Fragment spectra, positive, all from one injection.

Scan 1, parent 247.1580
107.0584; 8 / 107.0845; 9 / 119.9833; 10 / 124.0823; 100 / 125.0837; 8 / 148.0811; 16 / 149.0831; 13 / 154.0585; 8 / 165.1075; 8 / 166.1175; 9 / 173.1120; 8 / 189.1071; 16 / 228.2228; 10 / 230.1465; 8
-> The ion at 124.0823 would be the monomer if this is a proton-bound dimer. Formula: undetermined. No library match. RT = 9.9 min

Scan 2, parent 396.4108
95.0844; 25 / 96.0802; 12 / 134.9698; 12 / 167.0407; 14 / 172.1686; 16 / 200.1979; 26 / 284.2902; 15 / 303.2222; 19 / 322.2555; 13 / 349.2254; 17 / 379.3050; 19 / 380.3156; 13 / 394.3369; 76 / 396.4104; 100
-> By mass alone: 96.0802 C6H10N+, 95.0844 C7H11+. Formula: undetermined. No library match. RT = 10.2 min

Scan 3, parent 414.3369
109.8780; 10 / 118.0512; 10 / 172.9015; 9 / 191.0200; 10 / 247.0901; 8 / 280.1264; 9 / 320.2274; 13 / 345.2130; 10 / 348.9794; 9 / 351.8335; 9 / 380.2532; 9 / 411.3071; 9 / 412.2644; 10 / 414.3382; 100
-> Tentative composition C27H44NO2+. RT = 10.8 min

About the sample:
Listed for the study as a whole: Staphylococcus aureus, Staphylococcus haemolyticus, Acinetobacter pittii, Pantoea conspicua
MS platform: maXis
Study design: Bacterial isolates from the International Space Station were extracted with 50% methanol and profiled by C18 LC-MS/MS in positive mode. The study pairs metabolomic data with metagenomes of each isolate. Runs include isolate samples, solvent and resuspension buffer blanks.
Method: C18 reversed phase, positive mode, maXis Impact
Material: bacterial isolate extract
Extract: 50% methanol
Title: Metabolome vs Metagenome Project
